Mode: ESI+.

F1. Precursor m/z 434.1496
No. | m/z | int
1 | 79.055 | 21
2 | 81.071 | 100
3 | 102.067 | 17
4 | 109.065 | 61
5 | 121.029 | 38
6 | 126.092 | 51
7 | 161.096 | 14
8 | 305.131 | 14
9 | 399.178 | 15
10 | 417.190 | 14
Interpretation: Fragments with one fitting formula: 161.096 C11H13O+, 126.092 C7H12NO+, 109.065 C7H9O+, 102.067 C3H8N3O+, 81.071 C6H9+, 79.055 C6H7+. No confident formula. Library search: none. RT = 450 s

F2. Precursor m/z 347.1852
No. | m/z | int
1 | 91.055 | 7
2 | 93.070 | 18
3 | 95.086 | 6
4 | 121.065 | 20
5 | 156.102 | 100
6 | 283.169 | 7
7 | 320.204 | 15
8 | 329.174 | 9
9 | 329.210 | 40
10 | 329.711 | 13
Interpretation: Ion formula C20H27O5+; adduct and structure open. Much of the strong signal is not assigned to this ion. RT = 451 s

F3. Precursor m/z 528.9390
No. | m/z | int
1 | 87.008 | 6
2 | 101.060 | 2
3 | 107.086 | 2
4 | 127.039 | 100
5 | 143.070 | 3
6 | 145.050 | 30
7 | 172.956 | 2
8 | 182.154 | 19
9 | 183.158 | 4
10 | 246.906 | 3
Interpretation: Fragments with one fitting formula: 145.050 C6H9O4+, 127.039 C6H7O3+, 87.008 C3H3O3+. No confident formula. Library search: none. RT = 454 s

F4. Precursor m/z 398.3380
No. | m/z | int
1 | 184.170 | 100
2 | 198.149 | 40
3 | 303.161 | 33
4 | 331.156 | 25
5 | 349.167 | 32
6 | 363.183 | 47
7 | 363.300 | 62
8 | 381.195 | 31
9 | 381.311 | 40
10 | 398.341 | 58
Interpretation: Tentative composition C22H44N3O3+. RT = 459 s

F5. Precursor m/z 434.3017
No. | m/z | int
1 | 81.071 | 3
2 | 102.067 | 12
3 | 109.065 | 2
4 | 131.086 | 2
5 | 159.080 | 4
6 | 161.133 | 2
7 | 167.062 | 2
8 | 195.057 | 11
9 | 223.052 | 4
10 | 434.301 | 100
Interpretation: Fragments with one fitting formula: 161.133 C12H17+, 131.086 C10H11+, 109.065 C7H9O+, 102.067 C3H8N3O+, 81.071 C6H9+. No confident formula. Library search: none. RT = 460 s

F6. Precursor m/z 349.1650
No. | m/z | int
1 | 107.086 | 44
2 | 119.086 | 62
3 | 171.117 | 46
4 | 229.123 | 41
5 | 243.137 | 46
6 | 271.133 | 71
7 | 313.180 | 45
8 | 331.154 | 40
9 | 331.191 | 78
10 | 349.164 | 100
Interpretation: Ion formula C19H25O6+; adduct and structure open. RT = 465 s.
Fragment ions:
107.086: C8H11+
119.086: C9H11+
171.117: C13H15+ (loss of C6H10O6)
229.123: C15H17O2+ (loss of C4H8O4)
271.133: C17H19O3+ (loss of C2H6O3)
349.164: precursor

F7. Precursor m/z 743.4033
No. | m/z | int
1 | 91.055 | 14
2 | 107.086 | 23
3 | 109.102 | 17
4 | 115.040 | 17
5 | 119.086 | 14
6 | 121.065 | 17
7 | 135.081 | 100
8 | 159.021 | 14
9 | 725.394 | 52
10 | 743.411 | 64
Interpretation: Losses from the precursor: H2O to 725.394. Tentative formulas, best first: C45H54F3N2O4+ (score 0.63, explains 89%); C45H56N2NaO6+ (score 0.33, explains 89%). Top candidate: [M+H]+ of C45H53F3N2O4. If C45H54F3N2O4+: fragments: 725.394 C45H52F3N2O3+, 135.081 C9H11O+, 119.086 C9H11+, 115.040 C5H7O3+, 109.102 C8H13+, 107.086 C8H11+. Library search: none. RT = 466 s

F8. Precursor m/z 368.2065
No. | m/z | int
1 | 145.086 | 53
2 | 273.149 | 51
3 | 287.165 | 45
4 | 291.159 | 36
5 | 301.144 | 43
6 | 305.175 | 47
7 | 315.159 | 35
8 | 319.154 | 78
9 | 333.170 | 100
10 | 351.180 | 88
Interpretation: C19H30NO6+; most likely C19H26O6 as [M+NH4]+. No structure assigned. RT = 466 s.
Fragment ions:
273.149: C17H21O3+ (loss of C2H9NO3)
287.165: C18H23O3+ (loss of CH7NO3)
291.159: C17H23O4+ (loss of C2H7NO2)
301.144: C18H21O4+ (loss of CH9NO2)
305.175: C18H25O4+ (loss of CH5NO2)

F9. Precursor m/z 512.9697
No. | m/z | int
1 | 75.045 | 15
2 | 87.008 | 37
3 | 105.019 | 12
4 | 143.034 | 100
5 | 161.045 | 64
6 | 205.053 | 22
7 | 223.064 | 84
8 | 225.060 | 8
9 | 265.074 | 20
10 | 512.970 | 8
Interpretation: Fragments with one fitting formula: 143.034 C6H7O4+, 105.019 C3H5O4+, 87.008 C3H3O3+, 75.045 C3H7O2+. No confident formula. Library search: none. RT = 469 s

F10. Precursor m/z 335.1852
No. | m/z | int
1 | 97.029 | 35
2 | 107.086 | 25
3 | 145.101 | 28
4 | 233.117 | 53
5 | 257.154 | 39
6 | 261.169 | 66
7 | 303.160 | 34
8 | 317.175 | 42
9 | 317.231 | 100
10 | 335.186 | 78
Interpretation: Ion formula C19H27O5+; adduct and structure open. RT = 478 s.
Fragment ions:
97.029: C5H5O2+
107.086: C8H11+
233.117: C14H17O3+ (loss of C5H10O2)
257.154: C17H21O2+ (loss of C2H6O3)
303.160: C18H23O4+ (loss of CH4O)
317.175: C19H25O4+ (loss of H2O)
335.186: precursor

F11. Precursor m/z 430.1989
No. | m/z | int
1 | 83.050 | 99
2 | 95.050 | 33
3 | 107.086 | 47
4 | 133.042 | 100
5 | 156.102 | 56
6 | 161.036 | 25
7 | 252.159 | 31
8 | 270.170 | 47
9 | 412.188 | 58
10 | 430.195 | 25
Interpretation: Fragments with one fitting formula: 156.102 C8H14NO2+, 107.086 C8H11+, 95.050 C6H7O+, 83.050 C5H7O+. No confident formula. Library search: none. RT = 479 s

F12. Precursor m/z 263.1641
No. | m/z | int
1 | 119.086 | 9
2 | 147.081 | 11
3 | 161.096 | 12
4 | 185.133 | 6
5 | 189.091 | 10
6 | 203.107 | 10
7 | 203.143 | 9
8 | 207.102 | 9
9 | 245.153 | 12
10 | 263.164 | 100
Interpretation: Ion formula C16H23O3+; adduct and structure open. RT = 492 s.
Fragment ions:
119.086: C9H11+ (loss of C7H12O3)
147.081: C10H11O+ (loss of C6H12O2)
161.096: C11H13O+ (loss of C5H10O2)
185.133: C14H17+ (loss of C2H6O3)
189.091: C12H13O2+ (loss of C4H10O)
203.107: C13H15O2+ (loss of C3H8O)
203.143: C14H19O+ (loss of C2H4O2)
207.102: C12H15O3+ (loss of C4H8)
263.164: precursor

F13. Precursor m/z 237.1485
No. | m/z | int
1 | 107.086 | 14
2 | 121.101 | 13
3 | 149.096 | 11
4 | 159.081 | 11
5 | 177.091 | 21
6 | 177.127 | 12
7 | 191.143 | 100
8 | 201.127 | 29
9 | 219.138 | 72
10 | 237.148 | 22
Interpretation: C14H21O3+; most likely C14H20O3 as [M+H]+. No structure assigned. RT = 497 s.
Possible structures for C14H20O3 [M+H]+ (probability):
CC(=O)C=C(C)C12OOC(C=C1C)CC2(C)C: 0.18
foedanolide, CCCCC1C(=O)C(C)=C(C)C12CCC(=O)O2: 0.04
not listed: 0.78
Fragment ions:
107.086: C8H11+ (loss of C6H10O3)
149.096: C10H13O+ (loss of C4H8O2)
159.081: C11H11O+ (loss of C3H10O2)
177.091: C11H13O2+ (loss of C3H8O)
177.127: C12H17O+ (loss of C2H4O2)
191.143: C13H19O+ (loss of CH2O2)
201.127: C14H17O+ (loss of 2 H2O)
219.138: C14H19O2+ (loss of H2O)
237.148: precursor

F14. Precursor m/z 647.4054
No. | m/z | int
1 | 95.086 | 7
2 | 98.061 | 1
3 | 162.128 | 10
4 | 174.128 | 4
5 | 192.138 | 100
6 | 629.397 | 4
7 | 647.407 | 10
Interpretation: Tentative formulas, best first: C39H55N2O6+ (score 0.73, explains 100%). Top candidate: [M+H]+ of C39H54N2O6. If C39H55N2O6+: peaks explained: 629.397 C39H53N2O5+, 192.138 C12H18NO+, 162.128 C11H16N+, 95.086 C7H11+. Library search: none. RT = 497 s

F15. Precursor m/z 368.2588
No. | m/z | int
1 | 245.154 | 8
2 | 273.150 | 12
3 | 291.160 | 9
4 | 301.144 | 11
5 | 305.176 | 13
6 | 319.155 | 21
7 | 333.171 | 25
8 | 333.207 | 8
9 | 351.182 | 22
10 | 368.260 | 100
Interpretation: No confident formula. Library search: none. RT = 499 s

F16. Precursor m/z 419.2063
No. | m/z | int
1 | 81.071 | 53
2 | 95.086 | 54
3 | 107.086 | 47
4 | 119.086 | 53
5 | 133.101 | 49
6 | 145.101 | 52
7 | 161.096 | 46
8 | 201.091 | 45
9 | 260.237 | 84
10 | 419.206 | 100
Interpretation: Tentative composition C23H31O7+. RT = 504 s.
Fragment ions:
81.071: C6H9+
95.086: C7H11+
107.086: C8H11+
119.086: C9H11+
161.096: C11H13O+
201.091: C13H13O2+
419.206: precursor

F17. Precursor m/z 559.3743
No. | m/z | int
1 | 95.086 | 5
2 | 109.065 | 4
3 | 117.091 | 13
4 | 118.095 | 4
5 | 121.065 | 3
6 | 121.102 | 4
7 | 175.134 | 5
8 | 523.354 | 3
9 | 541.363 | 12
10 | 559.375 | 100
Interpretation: Tentative composition C32H51N2O6+. RT = 506 s.
Fragment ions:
95.086: C7H11+
109.065: C7H9O+
117.091: C6H13O2+
121.065: C8H9O+
175.134: C9H19O3+
523.354: C32H47N2O4+ (loss of 2 H2O)
559.375: precursor

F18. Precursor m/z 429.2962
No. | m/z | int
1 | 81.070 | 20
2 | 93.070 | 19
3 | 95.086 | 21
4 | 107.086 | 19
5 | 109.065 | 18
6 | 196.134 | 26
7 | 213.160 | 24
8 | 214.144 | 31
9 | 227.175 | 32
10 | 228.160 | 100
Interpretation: Fragments with one fitting formula: 109.065 C7H9O+, 107.086 C8H11+, 95.086 C7H11+, 93.070 C7H9+, 81.070 C6H9+. No confident formula. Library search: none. RT = 508 s

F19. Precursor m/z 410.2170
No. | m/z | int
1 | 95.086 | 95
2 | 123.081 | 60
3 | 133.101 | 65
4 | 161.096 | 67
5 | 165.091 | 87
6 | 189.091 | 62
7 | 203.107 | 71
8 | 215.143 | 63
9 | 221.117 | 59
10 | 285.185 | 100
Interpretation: Ion formula C21H32NO7+; adduct and structure open. RT = 510 s.
Fragment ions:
95.086: C7H11+
123.081: C8H11O+
161.096: C11H13O+
165.091: C10H13O2+
189.091: C12H13O2+
203.107: C13H15O2+
215.143: C15H19O+ (loss of C6H13NO6)

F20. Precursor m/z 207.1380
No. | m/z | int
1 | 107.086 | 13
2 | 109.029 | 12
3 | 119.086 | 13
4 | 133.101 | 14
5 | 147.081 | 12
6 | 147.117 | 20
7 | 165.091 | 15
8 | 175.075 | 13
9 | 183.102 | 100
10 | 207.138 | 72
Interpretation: Ion formula C13H19O2+; adduct and structure open. RT = 513 s.
Fragment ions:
107.086: C8H11+ (loss of C5H8O2)
109.029: C6H5O2+ (loss of C7H14)
119.086: C9H11+ (loss of C4H8O2)
147.081: C10H11O+ (loss of C3H8O)
147.117: C11H15+ (loss of C2H4O2)
165.091: C10H13O2+ (loss of C3H6)
207.138: precursor

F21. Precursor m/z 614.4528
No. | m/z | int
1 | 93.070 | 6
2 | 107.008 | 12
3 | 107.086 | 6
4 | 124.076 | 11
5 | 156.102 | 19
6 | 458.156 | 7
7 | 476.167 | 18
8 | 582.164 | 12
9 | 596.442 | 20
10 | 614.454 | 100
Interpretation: Tentative composition C36H60N3O5+. RT = 514 s.
Fragment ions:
93.070: C7H9+
107.086: C8H11+
124.076: C7H10NO+
156.102: C8H14NO2+
614.454: precursor

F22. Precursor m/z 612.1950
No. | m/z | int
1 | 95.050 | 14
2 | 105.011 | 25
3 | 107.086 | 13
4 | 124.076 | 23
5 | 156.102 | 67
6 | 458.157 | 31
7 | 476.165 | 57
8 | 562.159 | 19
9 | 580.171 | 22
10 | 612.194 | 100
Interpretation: Losses from the precursor: CH4O to 580.171. Fragments with one fitting formula: 156.102 C8H14NO2+, 107.086 C8H11+, 95.050 C6H7O+. No confident formula. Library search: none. RT = 518 s

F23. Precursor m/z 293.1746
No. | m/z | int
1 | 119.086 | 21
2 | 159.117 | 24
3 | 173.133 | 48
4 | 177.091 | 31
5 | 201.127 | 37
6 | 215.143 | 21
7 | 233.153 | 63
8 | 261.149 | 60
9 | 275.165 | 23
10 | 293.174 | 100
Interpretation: Losses from the precursor: H2O to 275.165, CH4O to 261.149, C2H4O2 to 233.153. Fragments with one fitting formula: 119.086 C9H11+. No confident formula. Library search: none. RT = 523 s

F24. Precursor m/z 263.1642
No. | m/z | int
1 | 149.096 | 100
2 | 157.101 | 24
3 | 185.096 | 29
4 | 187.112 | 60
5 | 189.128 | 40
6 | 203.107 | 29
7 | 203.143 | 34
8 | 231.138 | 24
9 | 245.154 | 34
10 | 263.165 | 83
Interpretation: C16H23O3+; most likely C16H22O3 as [M+H]+. No structure assigned. RT = 524 s.
Fragment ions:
149.096: C10H13O+ (loss of C6H10O2)
157.101: C12H13+ (loss of C4H10O3)
185.096: C13H13O+ (loss of C3H10O2)
187.112: C13H15O+ (loss of C3H8O2)
189.128: C13H17O+ (loss of C3H6O2)
203.107: C13H15O2+ (loss of C3H8O)
203.143: C14H19O+ (loss of C2H4O2)
245.154: C16H21O2+ (loss of H2O)
263.165: precursor

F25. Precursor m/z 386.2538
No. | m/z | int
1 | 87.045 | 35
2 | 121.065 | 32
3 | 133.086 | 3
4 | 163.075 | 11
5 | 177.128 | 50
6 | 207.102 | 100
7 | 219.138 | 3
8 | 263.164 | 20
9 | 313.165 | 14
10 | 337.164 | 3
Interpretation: [M+NH4]+ of C20H32O6, probably Cc1cc(CCC(=O)OCCOCCOCCO)cc(C(C)(C)C)c1O. Class: Benzene and substituted derivatives. RT = 529 s.
Possible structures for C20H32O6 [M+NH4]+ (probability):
Cc1cc(CCC(=O)OCCOCCOCCO)cc(C(C)(C)C)c1O: 0.79
not listed: 0.21
Fragment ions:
87.045: C4H7O2+
121.065: C8H9O+
163.075: C10H11O2+
177.128: C12H17O+ (*Cc1cc(C)c(O)c(C(C)(C)C)c1)
207.102: C12H15O3+ (loss of C8H21NO3)
313.165: C16H25O6+ (*c1cc(CCC(=O)OCCOCCOCCO)cc(C)c1O)

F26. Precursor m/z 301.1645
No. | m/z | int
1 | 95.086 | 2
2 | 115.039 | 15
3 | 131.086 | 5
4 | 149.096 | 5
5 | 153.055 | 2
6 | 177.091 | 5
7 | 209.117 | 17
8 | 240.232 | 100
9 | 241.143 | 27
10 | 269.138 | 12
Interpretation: C15H25O6+; most likely C15H24O6 as [M+H]+. No structure assigned. Much of the strong signal is not assigned to this ion. RT = 529 s

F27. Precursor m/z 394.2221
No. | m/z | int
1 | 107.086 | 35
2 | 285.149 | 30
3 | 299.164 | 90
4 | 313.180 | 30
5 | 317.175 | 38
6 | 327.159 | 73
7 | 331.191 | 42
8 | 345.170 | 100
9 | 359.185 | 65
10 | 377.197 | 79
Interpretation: C21H32NO6+; most likely C21H28O6 as [M+NH4]+. No structure assigned. RT = 532 s.
Fragment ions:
107.086: C8H11+
285.149: C18H21O3+ (loss of C3H11NO3)
299.164: C19H23O3+ (loss of C2H9NO3)
313.180: C20H25O3+ (loss of CH7NO3)
317.175: C19H25O4+ (loss of C2H7NO2)
331.191: C20H27O4+ (loss of CH5NO2)
377.197: C21H29O6+ (loss of NH3)

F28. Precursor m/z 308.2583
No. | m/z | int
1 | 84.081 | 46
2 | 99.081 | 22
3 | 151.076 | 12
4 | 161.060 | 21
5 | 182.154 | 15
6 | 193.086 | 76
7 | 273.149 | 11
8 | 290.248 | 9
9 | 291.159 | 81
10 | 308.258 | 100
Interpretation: Tentative composition C19H34NO2+. RT = 534 s

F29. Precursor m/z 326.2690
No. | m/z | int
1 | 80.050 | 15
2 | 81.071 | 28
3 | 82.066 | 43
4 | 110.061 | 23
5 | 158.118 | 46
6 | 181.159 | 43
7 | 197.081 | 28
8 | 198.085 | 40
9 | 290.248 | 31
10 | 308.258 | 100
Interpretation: Ion formula C19H36NO3+; adduct and structure open. RT = 535 s.
Fragment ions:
80.050: C5H6N+
81.071: C6H9+
82.066: C5H8N+
110.061: C6H8NO+
158.118: C8H16NO2+ (loss of C11H20O)
181.159: C12H21O+ (loss of C7H15NO2)
290.248: C19H32NO+ (loss of 2 H2O)

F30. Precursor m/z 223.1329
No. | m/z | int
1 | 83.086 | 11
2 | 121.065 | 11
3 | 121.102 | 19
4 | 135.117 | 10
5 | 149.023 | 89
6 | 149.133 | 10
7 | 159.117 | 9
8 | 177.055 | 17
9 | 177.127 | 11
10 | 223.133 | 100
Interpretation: C13H19O3+; most likely C13H18O3 as [M+H]+. No structure assigned. RT = 543 s

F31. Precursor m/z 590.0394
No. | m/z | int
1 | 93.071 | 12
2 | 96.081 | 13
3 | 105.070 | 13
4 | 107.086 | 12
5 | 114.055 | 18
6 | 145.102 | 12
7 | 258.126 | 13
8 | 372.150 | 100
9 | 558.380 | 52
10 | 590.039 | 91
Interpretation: Fragments with one fitting formula: 114.055 C5H8NO2+, 107.086 C8H11+, 105.070 C8H9+, 96.081 C6H10N+, 93.071 C7H9+. No confident formula. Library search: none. RT = 545 s

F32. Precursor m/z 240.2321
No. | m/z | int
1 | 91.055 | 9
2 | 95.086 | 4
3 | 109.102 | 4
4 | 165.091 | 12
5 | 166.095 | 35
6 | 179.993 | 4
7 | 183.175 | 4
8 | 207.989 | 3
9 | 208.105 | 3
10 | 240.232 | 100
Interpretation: Tentative composition C15H30NO+. This scan alone may not settle the call. RT = 547 s

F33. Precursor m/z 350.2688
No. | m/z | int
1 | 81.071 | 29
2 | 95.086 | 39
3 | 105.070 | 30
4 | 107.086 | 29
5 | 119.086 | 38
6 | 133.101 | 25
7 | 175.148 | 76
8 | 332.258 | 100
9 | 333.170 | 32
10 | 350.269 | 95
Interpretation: Ion formula C21H36NO3+; adduct and structure open. RT = 548 s.
Fragment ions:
81.071: C6H9+
95.086: C7H11+
105.070: C8H9+
107.086: C8H11+
119.086: C9H11+
175.148: C13H19+ (loss of C8H17NO3)
350.269: precursor

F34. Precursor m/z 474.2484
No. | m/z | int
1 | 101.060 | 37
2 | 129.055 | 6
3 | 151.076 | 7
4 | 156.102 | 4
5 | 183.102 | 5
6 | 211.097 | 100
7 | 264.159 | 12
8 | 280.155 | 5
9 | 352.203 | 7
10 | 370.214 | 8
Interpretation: Fragments with one fitting formula: 129.055 C6H9O3+, 101.060 C5H9O2+. No confident formula. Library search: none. RT = 548 s

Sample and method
Source given for the study: environmental samples
Mass spectrometer: Q Exactive
Material: seawater dissolved organic matter
Extract: solid-phase extraction, PPL cartridge
Setting: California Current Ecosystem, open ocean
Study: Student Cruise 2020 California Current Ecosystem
